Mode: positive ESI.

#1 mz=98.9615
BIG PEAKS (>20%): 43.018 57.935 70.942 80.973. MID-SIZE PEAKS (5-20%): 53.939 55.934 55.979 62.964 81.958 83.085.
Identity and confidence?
Reads as inorganic or metal-containing ion. (p = 0.80).

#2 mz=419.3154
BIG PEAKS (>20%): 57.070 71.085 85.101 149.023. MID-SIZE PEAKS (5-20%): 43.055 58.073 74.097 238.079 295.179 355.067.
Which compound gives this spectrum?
Ion formula probably C26H43O4+. The call may need more than this one scan. (p = 0.75).
Peaks: 149.023: C8H5O3+; 85.101: C6H13+; 71.085: C5H11+; 57.070: C4H9+; 43.055: C3H7+

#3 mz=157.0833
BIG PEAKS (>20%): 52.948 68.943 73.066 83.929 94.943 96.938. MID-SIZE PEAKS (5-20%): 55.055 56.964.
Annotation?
Reads as inorganic or metal-containing ion. (p = 0.80).

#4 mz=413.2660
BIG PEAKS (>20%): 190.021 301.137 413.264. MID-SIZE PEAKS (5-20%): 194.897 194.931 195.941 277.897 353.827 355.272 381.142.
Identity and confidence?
Likely formula C24H38O4 ([M+Na]+, ion C24H38NaO4+). Some main peaks are unassigned, so the spectrum may be mixed.

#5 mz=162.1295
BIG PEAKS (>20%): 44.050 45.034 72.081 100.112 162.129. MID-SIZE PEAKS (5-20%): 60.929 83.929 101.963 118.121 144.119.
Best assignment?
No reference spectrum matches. No formula scored well. Precursor loses H2O to 144.119. Low-mass fragments fit 100.112 C6H14N+, 72.081 C4H10N+, 44.050 C2H6N+.

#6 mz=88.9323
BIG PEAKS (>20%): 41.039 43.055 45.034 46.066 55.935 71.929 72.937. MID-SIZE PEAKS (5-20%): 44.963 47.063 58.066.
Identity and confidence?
Probably not a sample metabolite as such: iron adduct ion, FeHO2+. (p = 0.97).

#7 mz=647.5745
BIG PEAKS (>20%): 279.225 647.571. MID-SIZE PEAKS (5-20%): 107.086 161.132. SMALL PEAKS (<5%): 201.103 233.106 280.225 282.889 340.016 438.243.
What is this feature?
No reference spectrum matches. No formula scored well. Low-mass fragments fit 161.132 C12H17+, 107.086 C8H11+.

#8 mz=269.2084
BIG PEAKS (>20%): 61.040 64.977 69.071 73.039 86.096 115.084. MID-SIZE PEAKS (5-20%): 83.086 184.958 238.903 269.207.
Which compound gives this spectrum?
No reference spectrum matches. No formula scored well.

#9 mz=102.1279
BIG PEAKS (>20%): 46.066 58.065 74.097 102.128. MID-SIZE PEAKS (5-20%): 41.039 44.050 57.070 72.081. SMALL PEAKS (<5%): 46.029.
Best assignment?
[M+H]+ of C6H15N, probably Triethylamine, CCN(CC)CC. Likely class: Organonitrogen compounds. (p = 0.80).
Peaks: 102.128: C6H16N+ (precursor); 74.097: C4H12N+; 72.081: C4H10N+; 58.065: C3H8N+; 57.070: C4H9+; 46.066: C2H8N+; 44.050: C2H6N+; 41.039: C3H5+
Chance of each structure for C6H15N [M+H]+: Triethylamine, CCN(CC)CC, p=0.80; not listed, p=0.20

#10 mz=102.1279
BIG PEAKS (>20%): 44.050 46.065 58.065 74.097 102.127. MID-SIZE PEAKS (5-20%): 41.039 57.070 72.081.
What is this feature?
[M+H]+ of C6H15N, probably Triethylamine, CCN(CC)CC. Likely class: Organonitrogen compounds. (p = 0.80).
Peaks: 102.127: C6H16N+ (precursor); 74.097: C4H12N+; 72.081: C4H10N+; 58.065: C3H8N+; 57.070: C4H9+; 46.065: C2H8N+; 44.050: C2H6N+; 41.039: C3H5+
Chance of each structure for C6H15N [M+H]+: Triethylamine, CCN(CC)CC, p=0.80; not listed, p=0.20

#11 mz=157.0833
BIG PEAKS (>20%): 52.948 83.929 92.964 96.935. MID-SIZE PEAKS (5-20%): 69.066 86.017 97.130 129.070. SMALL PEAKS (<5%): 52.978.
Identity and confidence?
Reads as inorganic or metal-containing ion. (p = 0.80).

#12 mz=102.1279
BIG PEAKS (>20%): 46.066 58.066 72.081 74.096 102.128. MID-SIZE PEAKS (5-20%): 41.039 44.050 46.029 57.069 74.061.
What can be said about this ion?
[M+H]+ of C6H15N, probably Triethylamine, CCN(CC)CC. Likely class: Organonitrogen compounds. (p = 0.80).
Peaks: 102.128: C6H16N+ (precursor); 74.096: C4H12N+; 72.081: C4H10N+; 58.066: C3H8N+; 57.069: C4H9+; 46.066: C2H8N+; 44.050: C2H6N+; 41.039: C3H5+
Chance of each structure for C6H15N [M+H]+: Triethylamine, CCN(CC)CC, p=0.80; not listed, p=0.20

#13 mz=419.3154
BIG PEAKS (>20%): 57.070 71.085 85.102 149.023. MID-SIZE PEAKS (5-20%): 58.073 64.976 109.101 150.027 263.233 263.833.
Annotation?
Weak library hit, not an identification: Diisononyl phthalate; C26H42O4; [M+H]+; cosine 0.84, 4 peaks. Candidate ion formulas, none certain: C26H43O4+ (52% of fragment height). The first would be C26H42O4 as [M+H]+. Under C26H43O4+: assigned ions: 149.023 C8H5O3+, 109.101 C8H13+, 85.102 C6H13+, 71.085 C5H11+, 57.070 C4H9+.

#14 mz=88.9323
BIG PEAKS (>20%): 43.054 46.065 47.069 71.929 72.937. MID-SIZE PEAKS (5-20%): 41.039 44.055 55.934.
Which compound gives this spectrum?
Probably not a sample metabolite as such: iron adduct ion, FeHO2+. (p = 0.97).

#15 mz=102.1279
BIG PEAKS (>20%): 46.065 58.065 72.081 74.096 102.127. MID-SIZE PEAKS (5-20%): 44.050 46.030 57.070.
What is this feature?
[M+H]+ of C6H15N, probably Triethylamine, CCN(CC)CC. Likely class: Organonitrogen compounds. (p = 0.80).
Peaks: 102.127: C6H16N+ (precursor); 74.096: C4H12N+; 72.081: C4H10N+; 58.065: C3H8N+; 57.070: C4H9+; 46.065: C2H8N+; 44.050: C2H6N+
Chance of each structure for C6H15N [M+H]+: Triethylamine, CCN(CC)CC, p=0.80; not listed, p=0.20

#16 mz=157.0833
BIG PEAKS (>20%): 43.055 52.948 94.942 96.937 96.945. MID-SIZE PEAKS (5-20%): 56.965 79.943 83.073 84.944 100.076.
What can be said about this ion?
Reads as inorganic or metal-containing ion. This scan alone may not settle the call. (p = 0.78).

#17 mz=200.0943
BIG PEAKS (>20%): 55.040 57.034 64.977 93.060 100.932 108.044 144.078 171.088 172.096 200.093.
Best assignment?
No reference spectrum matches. No formula scored well. Low-mass fragments fit 57.034 C3H5O+.

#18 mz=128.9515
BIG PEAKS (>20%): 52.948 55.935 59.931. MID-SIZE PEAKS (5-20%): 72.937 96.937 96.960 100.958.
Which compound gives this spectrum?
Reads as inorganic or metal-containing ion. (p = 0.80).

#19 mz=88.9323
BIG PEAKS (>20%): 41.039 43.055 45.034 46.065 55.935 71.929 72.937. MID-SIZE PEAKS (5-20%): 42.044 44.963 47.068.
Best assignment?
Probably not a sample metabolite as such: iron adduct ion, FeHO2+. (p = 0.97).

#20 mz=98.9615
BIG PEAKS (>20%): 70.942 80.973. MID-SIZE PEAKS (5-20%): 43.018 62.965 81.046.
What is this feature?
Reads as inorganic or metal-containing ion. (p = 0.80).

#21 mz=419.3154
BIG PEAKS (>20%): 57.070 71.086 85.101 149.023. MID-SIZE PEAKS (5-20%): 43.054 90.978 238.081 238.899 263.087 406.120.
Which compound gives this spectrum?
Ion formula probably C26H43O4+. The call may need more than this one scan. (p = 0.75).
Peaks: 149.023: C8H5O3+; 85.101: C6H13+; 71.086: C5H11+; 57.070: C4H9+; 43.054: C3H7+

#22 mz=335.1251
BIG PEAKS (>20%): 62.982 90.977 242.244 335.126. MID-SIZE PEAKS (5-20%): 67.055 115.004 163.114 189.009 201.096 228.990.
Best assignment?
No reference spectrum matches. No formula scored well. Low-mass fragments fit 67.055 C5H7+.

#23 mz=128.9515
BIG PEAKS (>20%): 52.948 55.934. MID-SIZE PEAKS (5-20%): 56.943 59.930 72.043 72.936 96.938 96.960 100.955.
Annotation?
Reads as inorganic or metal-containing ion. (p = 0.80).

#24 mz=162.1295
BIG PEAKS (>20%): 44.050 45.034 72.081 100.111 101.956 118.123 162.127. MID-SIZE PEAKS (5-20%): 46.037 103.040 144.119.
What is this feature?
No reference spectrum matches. No formula scored well. Precursor loses H2O to 144.119. Low-mass fragments fit 100.111 C6H14N+.

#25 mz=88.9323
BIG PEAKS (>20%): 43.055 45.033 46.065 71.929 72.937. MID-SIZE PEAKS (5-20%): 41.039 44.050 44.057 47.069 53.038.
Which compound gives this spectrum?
Probably not a sample metabolite as such: iron adduct ion, FeHO2+. (p = 0.97).

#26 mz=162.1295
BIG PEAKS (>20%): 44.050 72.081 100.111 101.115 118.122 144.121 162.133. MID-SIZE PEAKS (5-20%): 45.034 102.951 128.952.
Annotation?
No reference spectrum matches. No formula scored well. Low-mass fragments fit 100.111 C6H14N+, 44.050 C2H6N+.

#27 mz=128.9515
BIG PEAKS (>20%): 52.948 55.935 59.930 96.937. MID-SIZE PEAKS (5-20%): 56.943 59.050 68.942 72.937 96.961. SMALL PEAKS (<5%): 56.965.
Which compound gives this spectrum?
Reads as inorganic or metal-containing ion. (p = 0.80).

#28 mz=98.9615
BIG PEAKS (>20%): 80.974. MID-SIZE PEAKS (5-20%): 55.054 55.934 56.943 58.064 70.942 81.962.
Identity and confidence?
Reads as inorganic or metal-containing ion. (p = 0.80).

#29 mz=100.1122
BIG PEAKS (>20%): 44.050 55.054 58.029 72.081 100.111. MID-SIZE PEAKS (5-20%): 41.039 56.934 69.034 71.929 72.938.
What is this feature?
Ion formula probably C6H14N+. The call may need more than this one scan. (p = 0.84).
Peaks: 100.111: C6H14N+ (precursor); 72.081: C4H10N+; 55.054: C4H7+; 44.050: C2H6N+; 41.039: C3H5+
Chance of each structure for C6H13N [M+H]+: CC1CCCCN1, p=0.09; Cyclohexylamine, NC1CCCCC1, p=0.05; not listed, p=0.86

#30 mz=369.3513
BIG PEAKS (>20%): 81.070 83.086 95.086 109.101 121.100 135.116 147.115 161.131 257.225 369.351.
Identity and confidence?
[M+H-2H2O]+ of C27H48O2; a weak lead is 5-beta-cholestan-3-beta,6-beta-diol, CC(C)CCCC(C)C1CCC2C3CC(O)C4CC(O)CCC4(C)C3CCC12C or something close to it. Likely class: Steroids and steroid derivatives. (p = 0.65).
Peaks: 369.351: C27H45+ (precursor); 257.225: C19H29+; 135.116: C10H15+; 121.100: C9H13+; 109.101: C8H13+; 95.086: C7H11+; 83.086: C6H11+; 81.070: C6H9+
Chance of each structure: Cholesterol, CC(C)CCCC(C)C1CCC2C3CC=C4CC(O)CCC4(C)C3CCC12C as [M+H-H2O]+, p=0.30; 5-beta-cholestan-3-beta,6-beta-diol, CC(C)CCCC(C)C1CCC2C3CC(O)C4CC(O)CCC4(C)C3CCC12C as [M+H-2H2O]+, p=0.05; not listed, p=0.65

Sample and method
Organism or sample type: Homo sapiens
Acquired on: 6545 Q-TOF LC/MS
Study design: The study tests how chromatographic conditions affect compound identification in untargeted metabolomics of human samples. HILIC and reversed-phase LC were compared while varying injection volume, sample dilution, gradient length and iterative acquisition.
Data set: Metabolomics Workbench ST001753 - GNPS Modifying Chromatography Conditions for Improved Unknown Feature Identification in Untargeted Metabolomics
Tags: GNPS
Repository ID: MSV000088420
